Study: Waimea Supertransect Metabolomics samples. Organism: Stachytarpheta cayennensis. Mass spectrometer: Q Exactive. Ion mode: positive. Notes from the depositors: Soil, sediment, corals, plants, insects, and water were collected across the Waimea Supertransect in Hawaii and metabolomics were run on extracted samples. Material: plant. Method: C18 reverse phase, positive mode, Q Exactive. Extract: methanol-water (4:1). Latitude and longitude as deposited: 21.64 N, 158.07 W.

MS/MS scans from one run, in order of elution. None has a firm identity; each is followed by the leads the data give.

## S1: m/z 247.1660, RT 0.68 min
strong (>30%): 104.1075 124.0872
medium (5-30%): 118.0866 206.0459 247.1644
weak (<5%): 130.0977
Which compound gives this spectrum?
Ion formula C12H19N6+; adduct and structure open. This scan alone may not settle the call. Some main peaks are unassigned, so the spectrum may be mixed.

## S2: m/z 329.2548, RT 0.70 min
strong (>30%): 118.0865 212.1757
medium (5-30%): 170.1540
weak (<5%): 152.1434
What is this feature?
Ranked ion formulas (unconfirmed): C16H33N4O3+ (score 0.69, explains 100%). Top candidate: [M+H]+ of C16H32N4O3. Under C16H33N4O3+: main product ions: 212.1757 C11H22N3O+, 170.1540 C10H20NO+, 152.1434 C10H18N+, 118.0865 C5H12NO2+.

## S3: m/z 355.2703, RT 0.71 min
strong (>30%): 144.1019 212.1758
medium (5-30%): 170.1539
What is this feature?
Ion C18H35N4O3+, likely [M+H]+ of C18H34N4O3; structure open.
Peak formulas, by exact mass: 144.1019: C7H14NO2+; 170.1539: C10H20NO+; 212.1758: C11H22N3O+

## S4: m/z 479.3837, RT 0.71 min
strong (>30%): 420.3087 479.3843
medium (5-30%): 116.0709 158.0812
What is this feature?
Ion formula probably C26H52N2NaO4+. Another ion of the same compound would help confirm this.
Peak formulas, by exact mass: 116.0709: C5H10NO2+; 158.0812: C7H12NO3+; 420.3087: C23H43NNaO4+ (C3H9N lost); 479.3843: C26H52N2NaO4+ precursor

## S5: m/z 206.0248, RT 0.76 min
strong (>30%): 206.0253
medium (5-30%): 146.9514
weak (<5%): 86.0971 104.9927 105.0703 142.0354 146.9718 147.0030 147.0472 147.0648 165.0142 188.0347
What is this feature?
Reads as inorganic or metal-containing ion. This scan alone may not settle the call.

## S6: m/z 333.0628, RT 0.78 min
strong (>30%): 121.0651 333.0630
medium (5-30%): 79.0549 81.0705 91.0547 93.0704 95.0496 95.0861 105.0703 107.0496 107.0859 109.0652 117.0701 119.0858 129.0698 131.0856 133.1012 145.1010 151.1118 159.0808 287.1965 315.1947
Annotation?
Tentatively Sulfadimethoxine, COc1cc(NS(=O)(=O)c2ccc(N)cc2)nc(OC)n1 (C12H14N4O4S, [M+Na]+). Another ion of the same compound would help confirm this.
Peak formulas, by exact mass: 79.0549: C6H7+; 81.0705: C6H9+; 91.0547: C7H7+; 93.0704: C7H9+; 95.0496: C6H7O+; 95.0861: C7H11+; 105.0703: C8H9+; 107.0496: C7H7O+; 107.0859: C8H11+; 109.0652: C7H9O+; 117.0701: C9H9+; 119.0858: C9H11+; 121.0651: C8H9O+; 129.0698: C10H9+; 131.0856: C10H11+; 133.1012: C10H13+; 151.1118: C8H13N3+•; 333.0630: C12H14N4NaO4S+ precursor

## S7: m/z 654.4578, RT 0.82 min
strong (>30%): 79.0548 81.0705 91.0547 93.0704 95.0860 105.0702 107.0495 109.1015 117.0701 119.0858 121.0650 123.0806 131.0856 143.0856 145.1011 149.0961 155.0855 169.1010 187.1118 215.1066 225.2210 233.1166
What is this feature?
Ion C36H64NO9+, likely [M+NH4]+ of C36H60O9; structure open. Another ion of the same compound would help confirm this.
Peak formulas, by exact mass: 79.0548: C6H7+; 81.0705: C6H9+; 91.0547: C7H7+; 93.0704: C7H9+; 95.0860: C7H11+; 105.0702: C8H9+; 107.0495: C7H7O+; 109.1015: C8H13+; 117.0701: C9H9+; 119.0858: C9H11+; 121.0650: C8H9O+; 123.0806: C8H11O+; 131.0856: C10H11+; 143.0856: C11H11+; 145.1011: C11H13+; 149.0961: C10H13O+; 155.0855: C12H11+; 169.1010: C13H13+; 187.1118: C13H15O+; 215.1066: C14H15O2+

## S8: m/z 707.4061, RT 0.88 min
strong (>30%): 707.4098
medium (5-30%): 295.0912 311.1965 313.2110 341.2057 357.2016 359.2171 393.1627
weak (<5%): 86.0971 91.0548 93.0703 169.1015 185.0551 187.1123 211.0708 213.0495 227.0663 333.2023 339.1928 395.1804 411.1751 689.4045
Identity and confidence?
No annotation.

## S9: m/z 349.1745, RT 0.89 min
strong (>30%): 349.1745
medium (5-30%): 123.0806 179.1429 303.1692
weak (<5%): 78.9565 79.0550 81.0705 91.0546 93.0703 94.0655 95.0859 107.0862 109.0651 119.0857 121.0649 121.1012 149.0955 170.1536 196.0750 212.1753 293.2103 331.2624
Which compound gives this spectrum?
Precursor loses CH2O2 to 303.1692.

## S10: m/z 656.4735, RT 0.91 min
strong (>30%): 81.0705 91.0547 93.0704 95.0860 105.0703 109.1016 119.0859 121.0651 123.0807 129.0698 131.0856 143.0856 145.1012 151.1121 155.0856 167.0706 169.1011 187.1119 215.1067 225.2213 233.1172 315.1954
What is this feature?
Ion formula probably C36H66NO9+.
Peak formulas, by exact mass: 81.0705: C6H9+; 91.0547: C7H7+; 93.0704: C7H9+; 95.0860: C7H11+; 105.0703: C8H9+; 109.1016: C8H13+; 119.0859: C9H11+; 121.0651: C8H9O+; 123.0807: C8H11O+; 129.0698: C10H9+; 131.0856: C10H11+; 143.0856: C11H11+; 145.1012: C11H13+; 151.1121: C10H15O+; 155.0856: C12H11+; 167.0706: C9H11O3+; 169.1011: C13H13+; 187.1119: C13H15O+; 215.1067: C14H15O2+; 225.2213: C15H29O+; 233.1172: C14H17O3+; 315.1954: C20H27O3+

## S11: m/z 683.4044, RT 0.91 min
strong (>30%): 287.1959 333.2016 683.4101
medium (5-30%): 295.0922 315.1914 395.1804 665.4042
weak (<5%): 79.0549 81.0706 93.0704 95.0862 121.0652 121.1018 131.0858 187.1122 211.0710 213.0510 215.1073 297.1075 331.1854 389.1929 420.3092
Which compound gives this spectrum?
Unassigned.

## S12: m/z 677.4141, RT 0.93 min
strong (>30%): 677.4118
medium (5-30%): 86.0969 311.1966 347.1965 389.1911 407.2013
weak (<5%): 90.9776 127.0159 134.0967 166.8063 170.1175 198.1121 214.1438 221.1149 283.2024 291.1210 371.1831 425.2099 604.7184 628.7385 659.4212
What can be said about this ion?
No confident match or formula.

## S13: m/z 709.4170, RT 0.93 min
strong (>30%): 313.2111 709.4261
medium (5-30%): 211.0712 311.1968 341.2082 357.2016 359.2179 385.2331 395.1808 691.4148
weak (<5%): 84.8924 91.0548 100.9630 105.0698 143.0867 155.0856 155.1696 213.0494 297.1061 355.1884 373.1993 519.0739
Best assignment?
Not annotated.

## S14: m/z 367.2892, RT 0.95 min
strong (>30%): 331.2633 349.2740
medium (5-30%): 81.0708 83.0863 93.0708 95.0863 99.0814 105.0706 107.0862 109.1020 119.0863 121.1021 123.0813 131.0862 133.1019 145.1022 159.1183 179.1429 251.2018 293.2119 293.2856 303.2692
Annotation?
Unknown.

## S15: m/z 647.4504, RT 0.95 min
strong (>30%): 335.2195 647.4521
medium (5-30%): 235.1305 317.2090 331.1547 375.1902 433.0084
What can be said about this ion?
Ion formula probably C36H64NaO8+.
Peak formulas, by exact mass: 235.1305: C12H20NaO3+; 317.2090: C18H30NaO3+; 331.1547: C19H23O5+; 335.2195: C18H32NaO4+; 647.4521: C36H64NaO8+ precursor

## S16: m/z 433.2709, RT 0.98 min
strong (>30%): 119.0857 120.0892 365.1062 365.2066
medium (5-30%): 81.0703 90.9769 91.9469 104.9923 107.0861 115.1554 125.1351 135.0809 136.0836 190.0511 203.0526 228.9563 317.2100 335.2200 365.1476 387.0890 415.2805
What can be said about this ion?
Ion formula probably C24H42KO4+. Another ion of the same compound would help confirm this.

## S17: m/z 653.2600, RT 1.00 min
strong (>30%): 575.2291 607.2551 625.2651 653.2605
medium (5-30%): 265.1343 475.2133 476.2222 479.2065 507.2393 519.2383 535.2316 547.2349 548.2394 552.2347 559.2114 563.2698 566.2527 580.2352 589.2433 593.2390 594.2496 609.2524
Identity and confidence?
Ion formula probably C35H41O12+.
Peak formulas, by exact mass: 475.2133: C29H31O6+; 476.2222: C29H32O6+•; 479.2065: C28H31O7+; 507.2393: C30H35O7+; 519.2383: C31H35O7+; 547.2349: C32H35O8+; 566.2527: C32H38O9+•; 575.2291: C33H35O9+ (C2H6O3 lost); 589.2433: C34H37O9+ (CH2O2 + H2O lost); 593.2390: C33H37O10+ (C2H4O2 lost); 594.2496: C33H38O10+•; 607.2551: C34H39O10+ (CH2O2 lost); 625.2651: C34H41O11+ (CO lost); 653.2605: C35H41O12+ precursor

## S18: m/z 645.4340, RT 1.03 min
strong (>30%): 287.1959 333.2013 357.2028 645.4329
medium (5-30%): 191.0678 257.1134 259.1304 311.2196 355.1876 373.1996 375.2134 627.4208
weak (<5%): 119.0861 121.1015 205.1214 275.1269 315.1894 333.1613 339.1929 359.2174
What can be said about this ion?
Unknown.

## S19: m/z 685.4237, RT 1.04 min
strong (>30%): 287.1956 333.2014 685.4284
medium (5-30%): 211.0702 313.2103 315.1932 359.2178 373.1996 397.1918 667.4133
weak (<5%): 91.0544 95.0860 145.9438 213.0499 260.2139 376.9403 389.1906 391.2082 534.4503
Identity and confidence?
Unknown.

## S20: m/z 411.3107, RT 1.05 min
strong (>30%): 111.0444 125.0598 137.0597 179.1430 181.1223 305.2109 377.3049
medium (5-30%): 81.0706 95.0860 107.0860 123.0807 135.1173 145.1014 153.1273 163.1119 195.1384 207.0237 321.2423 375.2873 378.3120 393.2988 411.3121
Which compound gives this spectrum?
Ion C24H43O5+, likely [M+H]+ of C24H42O5; structure open.
Peak formulas, by exact mass: 81.0706: C6H9+; 95.0860: C7H11+; 107.0860: C8H11+; 111.0444: C6H7O2+; 123.0807: C8H11O+; 125.0598: C7H9O2+; 135.1173: C10H15+; 137.0597: C8H9O2+; 145.1014: C11H13+; 153.1273: C10H17O+; 163.1119: C11H15O+; 179.1430: C12H19O+; 181.1223: C11H17O2+; 195.1384: C12H19O2+; 321.2423: C20H33O3+ (C4H10O2 lost); 411.3121: C24H43O5+ precursor

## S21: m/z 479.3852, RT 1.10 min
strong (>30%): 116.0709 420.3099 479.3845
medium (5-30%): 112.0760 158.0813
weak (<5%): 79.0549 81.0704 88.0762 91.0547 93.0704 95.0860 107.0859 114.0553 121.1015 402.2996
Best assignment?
Ion formula probably C28H51N2O4+.
Peak formulas, by exact mass: 79.0549: C6H7+; 81.0704: C6H9+; 88.0762: C4H10NO+; 91.0547: C7H7+; 93.0704: C7H9+; 95.0860: C7H11+; 107.0859: C8H11+; 112.0760: C6H10NO+; 114.0553: C5H8NO2+; 116.0709: C5H10NO2+; 121.1015: C9H13+; 158.0813: C7H12NO3+; 479.3845: C28H51N2O4+ precursor

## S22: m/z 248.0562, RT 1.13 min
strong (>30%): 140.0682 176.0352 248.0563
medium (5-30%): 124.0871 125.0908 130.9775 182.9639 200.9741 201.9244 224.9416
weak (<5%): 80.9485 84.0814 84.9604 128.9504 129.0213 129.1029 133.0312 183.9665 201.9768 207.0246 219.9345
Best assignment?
No annotation.

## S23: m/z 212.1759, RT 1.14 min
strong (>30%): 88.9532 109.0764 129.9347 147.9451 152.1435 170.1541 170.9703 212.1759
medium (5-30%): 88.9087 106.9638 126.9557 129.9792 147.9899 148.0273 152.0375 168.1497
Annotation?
Ion formula C11H22N3O+; adduct and structure open. This scan alone may not settle the call.

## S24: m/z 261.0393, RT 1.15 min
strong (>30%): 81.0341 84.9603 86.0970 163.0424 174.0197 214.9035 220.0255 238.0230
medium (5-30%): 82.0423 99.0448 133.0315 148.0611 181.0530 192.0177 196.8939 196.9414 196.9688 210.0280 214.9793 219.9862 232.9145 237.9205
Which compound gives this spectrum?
No confident match or formula.
